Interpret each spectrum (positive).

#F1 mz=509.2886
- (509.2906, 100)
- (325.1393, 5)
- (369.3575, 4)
Tentative composition C29H42NaO6+. Another ion of the same compound would help confirm this. Eluted at 8.0 min.

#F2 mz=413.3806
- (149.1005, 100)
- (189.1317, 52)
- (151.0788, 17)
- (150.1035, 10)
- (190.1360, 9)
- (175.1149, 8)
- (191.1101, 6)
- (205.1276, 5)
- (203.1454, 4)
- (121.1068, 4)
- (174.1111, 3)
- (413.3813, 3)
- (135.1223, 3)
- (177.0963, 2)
Tentative composition C29H49O+. A better scan would help confirm this. Much of the strong signal is not assigned to this ion. Eluted at 8.0 min.

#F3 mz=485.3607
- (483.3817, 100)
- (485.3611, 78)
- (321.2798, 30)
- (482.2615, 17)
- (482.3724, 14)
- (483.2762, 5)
Tentative composition C29H50NaO4+. Another ion of the same compound would help confirm this. Eluted at 8.1 min.

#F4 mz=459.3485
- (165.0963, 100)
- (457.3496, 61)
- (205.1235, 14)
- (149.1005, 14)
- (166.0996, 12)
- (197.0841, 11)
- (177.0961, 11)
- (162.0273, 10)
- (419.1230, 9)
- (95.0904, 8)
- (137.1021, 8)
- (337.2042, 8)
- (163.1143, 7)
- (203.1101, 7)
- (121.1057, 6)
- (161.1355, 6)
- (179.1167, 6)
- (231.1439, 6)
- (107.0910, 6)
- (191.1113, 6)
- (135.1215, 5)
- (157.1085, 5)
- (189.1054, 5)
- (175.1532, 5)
The ion is C29H47O4+. A better scan would help confirm this. Much of the strong signal is not assigned to this ion. Eluted at 8.1 min.

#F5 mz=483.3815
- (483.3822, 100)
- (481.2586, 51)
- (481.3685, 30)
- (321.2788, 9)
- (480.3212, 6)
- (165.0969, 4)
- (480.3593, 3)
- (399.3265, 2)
Tentative composition C30H52NaO3+. A better scan would help confirm this. Eluted at 8.1 min.

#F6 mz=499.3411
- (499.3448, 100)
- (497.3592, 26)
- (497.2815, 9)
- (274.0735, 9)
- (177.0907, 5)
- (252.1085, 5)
Tentative composition C29H48NaO5+. A better scan would help confirm this. Eluted at 8.1 min.

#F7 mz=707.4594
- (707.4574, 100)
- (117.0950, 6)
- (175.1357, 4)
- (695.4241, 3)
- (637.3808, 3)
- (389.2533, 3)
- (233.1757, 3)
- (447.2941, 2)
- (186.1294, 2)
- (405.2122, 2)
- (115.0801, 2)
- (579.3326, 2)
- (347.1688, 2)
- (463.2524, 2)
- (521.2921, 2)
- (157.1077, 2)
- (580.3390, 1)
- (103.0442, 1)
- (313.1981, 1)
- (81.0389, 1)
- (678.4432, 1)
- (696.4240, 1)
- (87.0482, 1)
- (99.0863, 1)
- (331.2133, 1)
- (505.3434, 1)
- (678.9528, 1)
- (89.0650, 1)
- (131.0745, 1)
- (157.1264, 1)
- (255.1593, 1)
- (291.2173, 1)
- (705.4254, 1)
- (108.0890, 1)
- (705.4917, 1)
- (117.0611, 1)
Tentative composition C34H68NaO13+. A better scan would help confirm this. Eluted at 8.1 min.

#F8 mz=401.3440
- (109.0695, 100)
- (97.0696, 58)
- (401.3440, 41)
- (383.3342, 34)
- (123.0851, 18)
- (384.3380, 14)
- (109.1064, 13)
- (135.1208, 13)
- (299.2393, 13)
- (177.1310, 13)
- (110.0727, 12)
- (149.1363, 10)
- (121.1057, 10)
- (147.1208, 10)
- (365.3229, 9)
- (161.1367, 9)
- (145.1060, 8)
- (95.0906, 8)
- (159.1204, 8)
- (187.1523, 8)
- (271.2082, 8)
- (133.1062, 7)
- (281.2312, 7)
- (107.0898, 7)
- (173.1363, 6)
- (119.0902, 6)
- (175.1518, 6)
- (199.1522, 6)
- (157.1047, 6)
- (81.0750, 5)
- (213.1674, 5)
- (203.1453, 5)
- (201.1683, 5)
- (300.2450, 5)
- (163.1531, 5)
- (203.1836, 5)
Ion C27H45O2+, likely [M+H]+ of C27H44O2; structure open. Much of the strong signal is not assigned to this ion. Eluted at 8.2 min.

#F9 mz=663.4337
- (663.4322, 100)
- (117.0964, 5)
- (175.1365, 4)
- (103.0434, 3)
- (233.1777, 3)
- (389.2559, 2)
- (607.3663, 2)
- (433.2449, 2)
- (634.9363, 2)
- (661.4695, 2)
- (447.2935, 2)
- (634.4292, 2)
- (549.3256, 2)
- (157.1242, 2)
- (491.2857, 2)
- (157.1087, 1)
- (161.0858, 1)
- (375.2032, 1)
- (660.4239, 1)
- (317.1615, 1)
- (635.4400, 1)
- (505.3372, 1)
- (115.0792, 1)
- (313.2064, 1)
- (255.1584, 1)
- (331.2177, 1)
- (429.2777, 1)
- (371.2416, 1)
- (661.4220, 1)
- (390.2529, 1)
Precursor loses CO to 635.4400. Low-mass fragments fit 157.1242 C9H17O2+. Eluted at 8.2 min.

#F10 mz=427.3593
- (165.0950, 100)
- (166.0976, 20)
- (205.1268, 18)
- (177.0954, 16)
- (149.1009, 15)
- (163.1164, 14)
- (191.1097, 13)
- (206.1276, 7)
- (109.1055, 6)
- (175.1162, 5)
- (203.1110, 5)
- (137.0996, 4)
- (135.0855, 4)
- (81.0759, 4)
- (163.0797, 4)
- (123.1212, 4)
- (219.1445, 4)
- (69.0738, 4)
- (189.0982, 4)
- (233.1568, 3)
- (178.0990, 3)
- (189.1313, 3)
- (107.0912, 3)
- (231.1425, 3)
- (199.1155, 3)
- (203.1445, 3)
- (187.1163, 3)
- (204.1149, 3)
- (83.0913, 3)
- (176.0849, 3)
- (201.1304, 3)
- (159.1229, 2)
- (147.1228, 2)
Tentative composition C29H47O2+. A better scan would help confirm this. Much of the strong signal is not assigned to this ion. Eluted at 8.3 min.

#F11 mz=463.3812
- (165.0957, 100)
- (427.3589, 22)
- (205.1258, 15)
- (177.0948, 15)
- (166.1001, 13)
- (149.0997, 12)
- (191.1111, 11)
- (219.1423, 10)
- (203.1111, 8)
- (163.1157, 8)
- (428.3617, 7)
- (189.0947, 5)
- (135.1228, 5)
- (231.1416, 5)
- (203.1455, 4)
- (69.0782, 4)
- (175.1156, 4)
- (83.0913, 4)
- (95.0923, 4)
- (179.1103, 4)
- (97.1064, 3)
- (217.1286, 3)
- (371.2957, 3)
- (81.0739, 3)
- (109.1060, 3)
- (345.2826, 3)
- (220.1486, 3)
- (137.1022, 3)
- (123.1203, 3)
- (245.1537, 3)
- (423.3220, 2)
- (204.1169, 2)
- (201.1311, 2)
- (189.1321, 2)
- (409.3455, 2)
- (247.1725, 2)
Tentative composition C29H51O4+. Another ion of the same compound would help confirm this. Much of the strong signal is not assigned to this ion. Eluted at 8.3 min.

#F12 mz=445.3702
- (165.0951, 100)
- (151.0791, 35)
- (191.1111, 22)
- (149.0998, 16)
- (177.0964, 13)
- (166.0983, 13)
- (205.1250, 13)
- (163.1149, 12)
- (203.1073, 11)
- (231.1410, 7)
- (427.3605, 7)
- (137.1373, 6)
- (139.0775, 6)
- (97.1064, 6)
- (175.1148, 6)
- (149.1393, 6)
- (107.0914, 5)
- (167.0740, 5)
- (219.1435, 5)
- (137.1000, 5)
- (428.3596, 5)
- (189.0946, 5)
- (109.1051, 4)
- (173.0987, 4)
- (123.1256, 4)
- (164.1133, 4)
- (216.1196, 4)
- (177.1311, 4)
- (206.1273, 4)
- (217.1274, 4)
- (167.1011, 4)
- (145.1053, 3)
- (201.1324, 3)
The ion is C29H49O3+. A better scan would help confirm this. Much of the strong signal is not assigned to this ion. Eluted at 8.4 min.

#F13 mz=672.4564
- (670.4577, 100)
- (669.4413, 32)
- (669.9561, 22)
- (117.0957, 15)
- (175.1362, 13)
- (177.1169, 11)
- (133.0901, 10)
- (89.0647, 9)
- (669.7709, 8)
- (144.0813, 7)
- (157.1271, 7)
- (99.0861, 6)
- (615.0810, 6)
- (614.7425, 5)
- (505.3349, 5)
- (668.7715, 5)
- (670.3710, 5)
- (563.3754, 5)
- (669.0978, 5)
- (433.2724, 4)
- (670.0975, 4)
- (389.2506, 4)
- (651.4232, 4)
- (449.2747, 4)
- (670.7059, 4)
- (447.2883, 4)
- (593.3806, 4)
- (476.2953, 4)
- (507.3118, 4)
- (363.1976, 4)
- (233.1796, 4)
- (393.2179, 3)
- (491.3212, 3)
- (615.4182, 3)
Tentative composition C32H66NO13+. This spectrum alone may not be enough to confirm it. Much of the strong signal is not assigned to this ion. Eluted at 8.9 min.

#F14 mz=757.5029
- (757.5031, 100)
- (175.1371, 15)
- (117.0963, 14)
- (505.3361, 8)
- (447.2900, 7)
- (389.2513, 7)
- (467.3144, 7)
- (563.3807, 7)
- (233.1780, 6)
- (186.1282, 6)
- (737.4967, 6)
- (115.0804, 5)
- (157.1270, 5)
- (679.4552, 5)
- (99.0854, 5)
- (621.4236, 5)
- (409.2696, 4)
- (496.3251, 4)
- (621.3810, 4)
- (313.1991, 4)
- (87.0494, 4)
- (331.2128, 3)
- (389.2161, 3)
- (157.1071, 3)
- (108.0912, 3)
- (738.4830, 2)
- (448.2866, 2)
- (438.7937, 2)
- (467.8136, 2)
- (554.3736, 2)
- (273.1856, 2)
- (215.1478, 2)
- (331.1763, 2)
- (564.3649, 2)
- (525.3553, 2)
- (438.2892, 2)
Precursor loses HF to 737.4967, C6H6 to 679.4552. Eluted at 9.0 min.

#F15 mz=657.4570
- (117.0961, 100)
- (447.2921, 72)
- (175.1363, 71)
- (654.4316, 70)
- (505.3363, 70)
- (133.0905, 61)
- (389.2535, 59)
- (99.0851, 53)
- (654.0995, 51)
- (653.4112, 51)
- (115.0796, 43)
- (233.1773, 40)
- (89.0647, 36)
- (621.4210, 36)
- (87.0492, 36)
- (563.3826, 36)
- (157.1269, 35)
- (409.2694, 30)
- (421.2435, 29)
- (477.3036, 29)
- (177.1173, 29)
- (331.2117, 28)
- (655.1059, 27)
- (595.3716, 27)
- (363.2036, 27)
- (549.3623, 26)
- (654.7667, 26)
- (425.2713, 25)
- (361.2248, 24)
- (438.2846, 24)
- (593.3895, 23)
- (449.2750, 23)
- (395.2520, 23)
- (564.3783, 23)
Tentative composition C34H66NaO10+. This spectrum alone may not be enough to confirm it. Much of the strong signal is not assigned to this ion. Eluted at 9.6 min.

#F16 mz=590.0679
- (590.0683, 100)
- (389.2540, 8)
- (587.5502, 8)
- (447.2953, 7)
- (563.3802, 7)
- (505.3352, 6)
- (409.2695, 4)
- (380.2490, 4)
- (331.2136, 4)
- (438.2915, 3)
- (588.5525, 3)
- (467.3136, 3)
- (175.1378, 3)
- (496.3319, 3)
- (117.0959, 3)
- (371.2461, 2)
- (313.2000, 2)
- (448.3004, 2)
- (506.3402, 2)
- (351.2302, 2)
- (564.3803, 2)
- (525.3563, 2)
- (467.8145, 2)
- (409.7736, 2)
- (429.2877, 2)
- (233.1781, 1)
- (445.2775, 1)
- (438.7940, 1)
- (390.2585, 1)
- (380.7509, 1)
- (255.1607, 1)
Likely inorganic or metal-containing ion. A better scan would help confirm this. Confidence 0.78. Eluted at 10.1 min.

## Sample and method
Source: Mus musculus
Acquired on: impact
Preparation in this study: Frozen fecal pellets extracted with 50% methanol; reverse-phase C18 LC-MS on a Bruker maXis Impact QTOF, ESI positive mode.
Extract: 50% methanol
Treatment: Trypanosoma cruzi infection (CL+Luc)
Time: day 3 post-infection
Health: Chagas disease (infected)
Infection phase: post
Method: LC-MS C18 positive ESI, maXis Impact
Material: feces
Latitude and longitude as deposited: 32.84 N, 117.26 W
